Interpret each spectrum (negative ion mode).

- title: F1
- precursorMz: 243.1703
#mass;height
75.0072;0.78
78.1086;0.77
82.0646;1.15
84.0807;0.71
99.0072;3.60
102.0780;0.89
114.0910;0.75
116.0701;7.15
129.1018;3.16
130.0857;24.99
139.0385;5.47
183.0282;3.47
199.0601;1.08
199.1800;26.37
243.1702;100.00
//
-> Ion C12H23N2O3-, likely [M-H]- of C12H24N2O3; structure open. Confidence 0.96. Observed at 370 s. Collision energy 30.
Chance of each structure for C12H24N2O3 [M-H]-: Leucylleucine, CC(C)CC(N)C(=O)NC(CC(C)C)C(=O)O (0.30); H-Leu-Ile-OH, CCC(C)C(NC(=O)C(N)CC(C)C)C(=O)O (0.13); H-Ile-Leu-OH, CCC(C)C(N)C(=O)NC(CC(C)C)C(=O)O (0.05); Isoleucylisoleucine, CCC(C)C(N)C(=O)NC(C(=O)O)C(C)CC (0.04); not listed (0.48)
Annotated peaks: 82.0646 C5H8N-; 99.0072 C4H3O3-; 116.0701 C5H10NO2-; 129.1018 C6H13N2O-; 130.0857 C6H12NO2-; 199.1800 C11H23N2O- loss of CO2; 243.1702 C12H23N2O3- (precursor)

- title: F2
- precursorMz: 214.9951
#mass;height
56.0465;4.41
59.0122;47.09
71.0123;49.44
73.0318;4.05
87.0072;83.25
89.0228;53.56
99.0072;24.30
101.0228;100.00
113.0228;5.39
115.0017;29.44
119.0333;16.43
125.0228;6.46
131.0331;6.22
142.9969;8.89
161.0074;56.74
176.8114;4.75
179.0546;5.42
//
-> Low-mass fragments fit 142.9969 C5H3O5-, 115.0017 C4H3O4-, 89.0228 C3H5O3-, 87.0072 C3H3O3-, 71.0123 C3H3O2-, 59.0122 C2H3O2-. Formula candidates: C5H8ClO7- 0.23. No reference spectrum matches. The spectrum may be mixed. Observed at 370 s. Collision energy 30.

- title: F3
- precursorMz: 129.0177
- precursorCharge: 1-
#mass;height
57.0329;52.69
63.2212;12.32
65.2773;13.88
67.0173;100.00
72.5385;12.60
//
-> Ion formula C5H5O4-; adduct and structure open. Confidence 1.00. Observed at 372 s. Collision energy 30.
Annotated peaks: 57.0329 C3H5O- loss of C2O3; 67.0173 C4H3O- loss of CH2O3

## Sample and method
Species: Homo sapiens
MS platform: Thermo Q Exactive Plus Orbitrap
Study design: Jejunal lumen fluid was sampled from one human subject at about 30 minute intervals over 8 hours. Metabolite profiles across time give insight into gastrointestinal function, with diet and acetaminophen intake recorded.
Method: HILIC, negative mode
Time: time point 5
Material: jejunum lumen supernatant
Sample: factor: Time point 5
Data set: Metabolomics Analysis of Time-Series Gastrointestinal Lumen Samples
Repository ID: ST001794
